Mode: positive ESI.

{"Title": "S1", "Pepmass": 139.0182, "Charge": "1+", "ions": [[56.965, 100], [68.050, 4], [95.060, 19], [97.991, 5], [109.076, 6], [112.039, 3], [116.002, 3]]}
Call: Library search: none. No formula scored well. tR 1067 s. Collision energy 53.

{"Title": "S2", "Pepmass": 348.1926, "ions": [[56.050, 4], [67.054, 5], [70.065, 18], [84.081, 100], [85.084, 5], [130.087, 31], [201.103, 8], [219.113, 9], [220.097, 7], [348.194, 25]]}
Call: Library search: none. Tentative formulas, best first: C18H26N3O4+ (83% of fragment height). Top candidate: [M+H]+ of C18H25N3O4. Under C18H26N3O4+: main product ions: 220.097 C12H14NO3+, 219.113 C12H15N2O2+, 201.103 C12H13N2O+, 130.087 C6H12NO2+, 84.081 C5H10N+, 70.065 C4H8N+, 67.054 C5H7+, 56.050 C3H6N+. tR 1088 s. Collision energy 53.

{"Title": "S3", "Pepmass": 234.0778, "Charge": "1+", "ions": [[70.065, 53, "C4H8N+"], [84.081, 100, "C5H10N+"], [112.074, 18, "C4H11NNaO+"], [116.071, 12, "C5H10NO2+"], [128.071, 11, "C6H10NO2+"], [130.087, 43, "C6H12NO2+"], [144.993, 65, "C3H6NaO3S+ (C4H11NO lost)"], [190.087, 9], [216.123, 21], [234.077, 90, "precursor"]]}
Call: Tentative composition C7H17NNaO4S+. This spectrum alone may not be enough to confirm it. (p = 0.82). tR 1080 s. Collision energy 53.
Structure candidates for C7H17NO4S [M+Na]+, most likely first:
C[N+](C)(CCO)CCCS(=O)(=O)[O-] (32%)
something else (68%)

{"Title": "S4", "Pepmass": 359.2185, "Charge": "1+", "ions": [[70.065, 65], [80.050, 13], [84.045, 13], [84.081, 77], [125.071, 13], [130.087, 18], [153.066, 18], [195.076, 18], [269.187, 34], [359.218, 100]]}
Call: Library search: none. Tentative formulas, best first: C17H31N2O6+ (89% of fragment height). Top candidate: [M+H]+ of C17H30N2O6. Under C17H31N2O6+: peaks explained: 269.187 C14H25N2O3+, 195.076 C9H11N2O3+, 153.066 C7H9N2O2+, 130.087 C6H12NO2+, 125.071 C6H9N2O+, 84.081 C5H10N+, 84.045 C4H6NO+, 80.050 C5H6N+, 70.065 C4H8N+. The spectrum may be mixed. tR 1073 s. Collision energy 53.

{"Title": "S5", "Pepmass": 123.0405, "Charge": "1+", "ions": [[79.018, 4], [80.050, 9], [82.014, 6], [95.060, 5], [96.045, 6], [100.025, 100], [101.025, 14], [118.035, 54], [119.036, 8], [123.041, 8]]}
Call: Reads as magnesium adduct ion (MgC4H7N2O+). (p = 0.90). tR 1086 s. Collision energy 53.

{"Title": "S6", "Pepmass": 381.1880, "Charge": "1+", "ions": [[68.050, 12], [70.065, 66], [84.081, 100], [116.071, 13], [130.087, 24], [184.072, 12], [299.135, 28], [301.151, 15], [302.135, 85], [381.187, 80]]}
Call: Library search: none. No formula scored well. Small ions: 130.087 C6H12NO2+, 116.071 C5H10NO2+, 84.081 C5H10N+, 70.065 C4H8N+, 68.050 C4H6N+. Often a marker: 84.081 (lysine or pipecolate immonium), 70.065 (proline immonium); isomers are possible. tR 1081 s. Collision energy 53.

{"Title": "S7", "Pepmass": 148.0974, "ions": [[58.065, 17, "C3H8N+ (C3H6O3 lost)"], [60.081, 100, "C3H10N+ (C3H4O3 lost)"], [89.060, 10, "C4H9O2+ (C2H5NO lost)"]]}
Call: Tentative composition C6H14NO3+. (p = 0.81) The spectrum may be mixed. tR 1068 s. Collision energy 53.

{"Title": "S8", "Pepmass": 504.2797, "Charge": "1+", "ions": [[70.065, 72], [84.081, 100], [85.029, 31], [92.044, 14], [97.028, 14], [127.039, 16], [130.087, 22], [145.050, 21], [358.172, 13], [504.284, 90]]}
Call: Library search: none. Tentative formulas, best first: C24H42NO10+ (88% of fragment height). Small ions: 130.087 C6H12NO2+, 127.039 C6H7O3+, 97.028 C5H5O2+, 85.029 C4H5O2+, 84.081 C5H10N+, 70.065 C4H8N+. Often a marker: 84.081 (lysine or pipecolate immonium), 70.065 (proline immonium); isomers are possible. The spectrum may be mixed. tR 1070 s. Collision energy 53.

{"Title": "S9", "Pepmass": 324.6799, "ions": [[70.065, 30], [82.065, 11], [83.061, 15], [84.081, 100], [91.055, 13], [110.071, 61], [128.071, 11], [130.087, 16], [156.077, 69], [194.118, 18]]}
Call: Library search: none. No formula scored well. Small ions: 110.071 C5H8N3+, 91.055 C7H7+, 84.081 C5H10N+, 83.061 C4H7N2+, 82.065 C5H8N+, 70.065 C4H8N+. Often a marker: 110.071 (histidine immonium), 84.081 (lysine or pipecolate immonium), 70.065 (proline immonium); isomers are possible. The spectrum may be mixed. tR 1092 s. Collision energy 53.

{"Title": "S10", "Pepmass": 104.0707, "ions": [[57.034, 20, "C3H5O+ (CH5NO lost)"], [58.065, 57, "C3H8N+ (CH2O2 lost)"], [60.081, 15, "C3H10N+ (CO2 lost)"], [69.034, 11, "C4H5O+ (H2O + NH3 lost)"], [72.081, 44], [86.060, 100, "C4H8NO+ (H2O lost)"], [86.096, 12], [87.044, 52, "C4H7O2+ (NH3 lost)"], [92.042, 7], [104.071, 91, "precursor"]]}
Call: [M+H]+ of C4H9NO2; best candidate, uncertain: gamma-Aminobutyric acid, NCCCC(=O)O. (p = 0.53). tR 1064 s. Collision energy 53.
Structure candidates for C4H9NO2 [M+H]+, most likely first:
gamma-Aminobutyric acid, NCCCC(=O)O (53%)
3-Aminobutanoic acid, CC(N)CC(=O)O (4%)
something else (43%)

{"Title": "S11", "Pepmass": 241.1554, "ions": [[70.065, 24, "C4H8N+"], [84.081, 39, "C5H10N+"], [86.097, 9, "C5H12N+"], [107.061, 9, "C6H7N2+"], [109.076, 10, "C6H9N2+"], [122.084, 24, "C7H10N2+•"], [141.103, 8, "C7H13N2O+"], [151.123, 44, "C9H15N2+ (C3H6O3 lost)"], [225.160, 38], [241.155, 100, "precursor"]]}
Call: Tentative composition C12H21N2O3+. This spectrum alone may not be enough to confirm it. (p = 0.66). tR 1087 s. Collision energy 53.

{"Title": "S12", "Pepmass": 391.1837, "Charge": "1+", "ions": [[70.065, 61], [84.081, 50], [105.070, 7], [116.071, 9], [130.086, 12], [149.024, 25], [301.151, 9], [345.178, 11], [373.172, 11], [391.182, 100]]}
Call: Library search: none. Tentative formulas, best first: C21H25F2N2O3+ (97% of fragment height); C16H31N4O3S2+ (93% of fragment height). Top candidate: [M+H]+ of C21H24F2N2O3. Under C21H25F2N2O3+: peaks explained: 373.172 C21H23F2N2O2+, 345.178 C20H23F2N2O+, 301.151 C18H19F2N2+, 149.024 C8H5O3+, 130.086 C6H12NO2+, 116.071 C5H10NO2+, 105.070 C8H9+, 84.081 C5H10N+, 70.065 C4H8N+. Mass differences fit H2O to 373.172, CH2O2 to 345.178. tR 1066 s. Collision energy 53.

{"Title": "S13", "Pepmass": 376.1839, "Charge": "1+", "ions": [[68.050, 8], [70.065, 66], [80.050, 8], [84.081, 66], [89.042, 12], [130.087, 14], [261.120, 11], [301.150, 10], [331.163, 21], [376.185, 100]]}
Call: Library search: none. No formula scored well. Mass differences fit CH3NO to 331.163. Small ions: 130.087 C6H12NO2+, 84.081 C5H10N+, 80.050 C5H6N+, 70.065 C4H8N+, 68.050 C4H6N+. Often a marker: 84.081 (lysine or pipecolate immonium), 70.065 (proline immonium); isomers are possible. tR 1085 s. Collision energy 53.

{"Title": "S14", "Pepmass": 224.1135, "ions": [[56.050, 8, "C3H6N+"], [74.060, 100, "C3H8NO+"], [75.064, 4], [84.081, 3], [91.054, 4], [93.070, 4], [149.024, 6], [165.055, 4], [206.103, 4], [224.113, 16, "precursor"]]}
Call: Tentative composition C8H18NO6+. This spectrum alone may not be enough to confirm it. (p = 0.68). tR 1091 s. Collision energy 53.

{"Title": "S15", "Pepmass": 295.2020, "ions": [[56.050, 3], [67.054, 5, "C5H7+"], [70.065, 20, "C4H8N+"], [84.081, 100, "C5H10N+"], [85.084, 6], [116.071, 5, "C5H10NO2+"], [130.087, 35, "C6H12NO2+"], [165.102, 9, "C9H13N2O+"], [166.123, 8, "C10H16NO+"], [295.201, 11, "precursor"]]}
Call: C16H27N2O3+; most likely C16H26N2O3 as [M+H]+. No structure assigned. (p = 0.72) The spectrum may be mixed. tR 1084 s. Collision energy 53.

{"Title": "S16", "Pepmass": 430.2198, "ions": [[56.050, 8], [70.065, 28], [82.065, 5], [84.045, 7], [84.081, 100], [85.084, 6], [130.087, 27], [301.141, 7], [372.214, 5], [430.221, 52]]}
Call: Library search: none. Tentative formulas, best first: C20H36N3O3S2+ (89% of fragment height); C19H32N3O8+ (84% of fragment height). Small ions: 130.087 C6H12NO2+, 84.081 C5H10N+, 84.045 C4H6NO+, 70.065 C4H8N+, 56.050 C3H6N+. Often a marker: 84.081 (lysine or pipecolate immonium), 70.065 (proline immonium); isomers are possible. tR 1058 s. Collision energy 53.

{"Title": "S17", "Pepmass": 79.0213, "ions": [[61.011, 23, "C2H5S+ (H2O lost)"], [62.019, 7], [62.990, 3], [63.998, 93], [79.021, 100, "precursor"]]}
Call: Dimethyl sulfoxide, C[S+](C)[O-]; C2H6OS, [M+H]+. No standard was run. (p = 0.90). tR 1083 s. Collision energy 53.
Structure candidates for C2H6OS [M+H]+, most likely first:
Dimethyl sulfoxide, C[S+](C)[O-] (90%)
something else (10%)

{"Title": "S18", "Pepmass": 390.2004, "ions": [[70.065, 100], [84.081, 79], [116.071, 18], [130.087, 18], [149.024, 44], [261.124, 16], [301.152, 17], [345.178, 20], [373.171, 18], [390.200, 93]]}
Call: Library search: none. Tentative formulas, best first: C18H29N3NaO5+ (88% of fragment height). Mass differences fit CH3NO to 345.178. Small ions: 130.087 C6H12NO2+, 116.071 C5H10NO2+, 84.081 C5H10N+, 70.065 C4H8N+. Often a marker: 84.081 (lysine or pipecolate immonium), 70.065 (proline immonium); isomers are possible. tR 1069 s. Collision energy 53.

{"Title": "S19", "Pepmass": 224.1135, "Charge": "1+", "ions": [[56.050, 7, "C3H6N+"], [70.065, 4], [74.060, 100, "C3H8NO+"], [84.081, 6, "C5H10N+"], [91.054, 4, "C7H7+"], [93.070, 5, "C7H9+"], [149.024, 7], [165.055, 5], [206.103, 4, "C8H16NO5+ (H2O lost)"], [224.113, 19, "precursor"]]}
Call: Tentative composition C8H18NO6+. This spectrum alone may not be enough to confirm it. (p = 0.62). tR 1061 s. Collision energy 53.
Structure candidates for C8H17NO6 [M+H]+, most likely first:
N-(1,3,4,5,6-pentahydroxyhexan-2-yl)acetamide, CC(=O)NC(CO)C(O)C(O)C(O)CO (12%)
N-[(2S,3R,4R,5R)-2,3,4,5,6-pentahydroxyhexyl]acetamide, CC(=O)NCC(O)C(O)C(O)C(O)CO (6%)
CC(=O)NCC(O)OC(CO)C(O)CO (3%)
something else (79%)

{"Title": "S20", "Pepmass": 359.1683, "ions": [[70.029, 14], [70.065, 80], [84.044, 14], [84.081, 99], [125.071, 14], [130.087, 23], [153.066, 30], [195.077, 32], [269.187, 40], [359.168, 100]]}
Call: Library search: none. No formula scored well. Small ions: 153.066 C7H9N2O2+, 130.087 C6H12NO2+, 125.071 C6H9N2O+, 84.081 C5H10N+, 84.044 C4H6NO+, 70.065 C4H8N+, 70.029 C3H4NO+. Often a marker: 84.081 (lysine or pipecolate immonium), 70.065 (proline immonium); isomers are possible. The spectrum may be mixed. tR 1066 s. Collision energy 53.

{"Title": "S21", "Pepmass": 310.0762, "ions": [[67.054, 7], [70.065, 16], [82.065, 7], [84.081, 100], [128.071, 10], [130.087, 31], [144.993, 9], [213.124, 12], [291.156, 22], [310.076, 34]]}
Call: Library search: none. No formula scored well. Small ions: 130.087 C6H12NO2+, 128.071 C6H10NO2+, 84.081 C5H10N+, 82.065 C5H8N+, 70.065 C4H8N+, 67.054 C5H7+. Often a marker: 84.081 (lysine or pipecolate immonium), 70.065 (proline immonium); isomers are possible. The spectrum may be mixed. tR 1077 s. Collision energy 53.

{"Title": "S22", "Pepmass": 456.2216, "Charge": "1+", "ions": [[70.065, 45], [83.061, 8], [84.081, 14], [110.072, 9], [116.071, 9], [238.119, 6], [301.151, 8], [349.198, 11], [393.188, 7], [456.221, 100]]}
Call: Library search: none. Tentative formulas, best first: C18H30N7O7+ (100% of fragment height). Small ions: 116.071 C5H10NO2+, 110.072 C5H8N3+, 84.081 C5H10N+, 83.061 C4H7N2+, 70.065 C4H8N+. Often a marker: 110.072 (histidine immonium), 84.081 (lysine or pipecolate immonium), 70.065 (proline immonium); isomers are possible. tR 1078 s. Collision energy 53.

{"Title": "S23", "Pepmass": 146.0817, "ions": [[58.065, 71, "C3H8N+ (C3H4O3 lost)"], [81.034, 58, "C5H5O+ (CH7NO2 lost)"], [83.049, 33, "C5H7O+ (CH5NO2 lost)"], [84.081, 79, "C5H10N+ (CH2O3 lost)"], [110.060, 31, "C6H8NO+ (2 H2O lost)"], [111.044, 37, "C6H7O2+ (H2O + NH3 lost)"], [121.966, 35], [128.071, 47, "C6H10NO2+ (H2O lost)"], [130.087, 100], [146.081, 42, "precursor"]]}
Call: Tentative composition C6H12NO3+. (p = 0.81). tR 1083 s. Collision energy 53.

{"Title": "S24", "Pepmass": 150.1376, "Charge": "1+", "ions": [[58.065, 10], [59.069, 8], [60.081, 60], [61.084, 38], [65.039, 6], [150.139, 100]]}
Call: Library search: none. No formula scored well. tR 1076 s. Collision energy 53.

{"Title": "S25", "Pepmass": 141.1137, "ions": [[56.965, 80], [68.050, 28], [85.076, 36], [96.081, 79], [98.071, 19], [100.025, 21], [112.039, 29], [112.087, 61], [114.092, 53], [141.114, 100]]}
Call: C6H13N4+; most likely C6H12N4 as [M+H]+. No structure assigned. tR 1067 s. Collision energy 53.

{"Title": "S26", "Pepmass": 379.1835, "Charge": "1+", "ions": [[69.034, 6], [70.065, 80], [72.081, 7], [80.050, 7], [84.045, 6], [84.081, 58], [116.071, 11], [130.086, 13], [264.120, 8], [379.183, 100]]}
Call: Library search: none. Tentative formulas, best first: C14H27N4O8+ (96% of fragment height). Small ions: 130.086 C6H12NO2+, 116.071 C5H10NO2+, 84.081 C5H10N+, 84.045 C4H6NO+, 80.050 C5H6N+, 72.081 C4H10N+, 70.065 C4H8N+, 69.034 C4H5O+. Often a marker: 84.081 (lysine or pipecolate immonium), 70.065 (proline immonium); isomers are possible. tR 1069 s. Collision energy 53.

{"Title": "S27", "Pepmass": 248.0770, "ions": [[70.065, 18, "C4H8N+"], [84.045, 55, "C4H6NO+"], [84.081, 100, "C5H10N+"], [101.024, 24, "C4H5O3+ from *C(=O)CCC(=O)O"], [102.055, 27, "C4H8NO2+"], [130.050, 46, "C5H8NO3+"], [130.087, 31, "C6H12NO2+"], [138.055, 32, "C7H8NO2+"], [161.096, 17], [230.066, 17, "C9H12NO6+ (H2O lost)"]]}
Call: [M+H]+ of C9H13NO7, probably N(2)-Succinylglutamate, O=C(O)CCC(=O)NC(CCC(=O)O)C(=O)O. Class: Carboxylic acids and derivatives. (p = 0.79). tR 1073 s. Collision energy 53.
Structure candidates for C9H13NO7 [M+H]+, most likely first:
N(2)-Succinylglutamate, O=C(O)CCC(=O)NC(CCC(=O)O)C(=O)O (79%)
something else (21%)

{"Title": "S28", "Pepmass": 267.1708, "Charge": "1+", "ions": [[72.081, 93, "C4H10N+ from *CCCCN"], [84.081, 10, "C5H10N+"], [94.041, 23, "C6H6O+•"], [122.036, 31, "C7H6O2+•"], [137.060, 100, "C8H9O2+ from *Cc1ccc(O)c(OC)c1"], [138.063, 9], [179.071, 19, "C10H11O3+ from *C(=O)CCc1ccc(O)c(OC)c1"], [250.144, 72, "C14H20NO3+ (NH3 lost)"], [251.148, 13], [267.172, 95, "precursor"]]}
Call: [M+H]+ of C14H22N2O3, probably COc1cc(CCC(=O)NCCCCN)ccc1O. Class: Phenols. (p = 0.74). tR 1061 s. Collision energy 53.
Structure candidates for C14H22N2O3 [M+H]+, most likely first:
COc1cc(CCC(=O)NCCCCN)ccc1O (74%)
something else (26%)

{"Title": "S29", "Pepmass": 276.1966, "ions": [[57.045, 25], [70.065, 31, "C4H8N+"], [74.071, 58], [84.081, 100, "C5H10N+"], [130.087, 38, "C6H12NO2+"], [186.088, 41], [216.099, 19], [234.186, 57, "C15H24NO+ (C2H2O lost)"], [258.109, 21], [276.194, 27, "precursor"]]}
Call: Tentative composition C17H26NO2+. (p = 0.83) The spectrum may be mixed. tR 1084 s. Collision energy 53.

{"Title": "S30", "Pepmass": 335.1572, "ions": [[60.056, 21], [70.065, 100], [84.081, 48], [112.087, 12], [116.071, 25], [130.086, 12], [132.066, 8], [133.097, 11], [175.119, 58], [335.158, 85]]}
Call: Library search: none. Tentative formulas, best first: C12H23N4O7+ (90% of fragment height). Top candidate: [M+H]+ of C12H22N4O7. Under C12H23N4O7+: fragment formulas: 175.119 C6H15N4O2+, 133.097 C5H13N2O2+, 132.066 C5H10NO3+, 130.086 C6H12NO2+, 116.071 C5H10NO2+, 112.087 C5H10N3+, 84.081 C5H10N+, 70.065 C4H8N+. tR 1065 s. Collision energy 53.

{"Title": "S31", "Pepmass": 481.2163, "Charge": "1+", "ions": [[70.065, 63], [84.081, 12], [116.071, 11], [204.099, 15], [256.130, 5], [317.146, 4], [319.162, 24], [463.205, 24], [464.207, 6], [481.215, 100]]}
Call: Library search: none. No formula scored well. Mass differences fit H2O to 463.205. Small ions: 116.071 C5H10NO2+, 84.081 C5H10N+, 70.065 C4H8N+. Often a marker: 84.081 (lysine or pipecolate immonium), 70.065 (proline immonium); isomers are possible. tR 1081 s. Collision energy 53.

{"Title": "S32", "Pepmass": 307.1620, "ions": [[68.050, 6, "C4H6N+"], [70.065, 100, "C4H8N+"], [84.081, 30, "C5H10N+"], [104.071, 7, "C4H10NO2+"], [112.087, 14, "C5H10N3+"], [116.071, 14, "C5H10NO2+"], [130.087, 6, "C6H12NO2+"], [150.076, 14, "C5H12NO4+"], [288.145, 7], [307.161, 62, "precursor"]]}
Call: Tentative composition C11H23N4O6+. (p = 0.77). tR 1069 s. Collision energy 53.

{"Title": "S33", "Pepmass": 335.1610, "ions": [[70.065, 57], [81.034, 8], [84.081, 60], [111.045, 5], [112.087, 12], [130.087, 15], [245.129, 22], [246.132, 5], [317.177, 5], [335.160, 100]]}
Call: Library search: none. Tentative formulas, best first: C17H23N2O5+ (80% of fragment height). Small ions: 130.087 C6H12NO2+, 112.087 C5H10N3+, 111.045 C6H7O2+, 84.081 C5H10N+, 81.034 C5H5O+, 70.065 C4H8N+. Often a marker: 84.081 (lysine or pipecolate immonium), 70.065 (proline immonium); isomers are possible. tR 1085 s. Collision energy 53.

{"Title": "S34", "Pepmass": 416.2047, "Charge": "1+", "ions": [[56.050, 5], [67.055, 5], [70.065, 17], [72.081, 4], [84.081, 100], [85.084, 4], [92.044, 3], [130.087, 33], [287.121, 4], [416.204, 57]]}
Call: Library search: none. No formula scored well. Small ions: 130.087 C6H12NO2+, 84.081 C5H10N+, 70.065 C4H8N+, 56.050 C3H6N+. Often a marker: 84.081 (lysine or pipecolate immonium), 70.065 (proline immonium); isomers are possible. tR 1070 s. Collision energy 53.

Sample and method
Study organism: Mus musculus
MS platform: Thermo Q Exactive Orbitrap
Sample metadata: chromatography: HILIC; Merck SeQuant ZIC-pHILIC (150 x 2.1mm,5um); material: Feces
Dataset: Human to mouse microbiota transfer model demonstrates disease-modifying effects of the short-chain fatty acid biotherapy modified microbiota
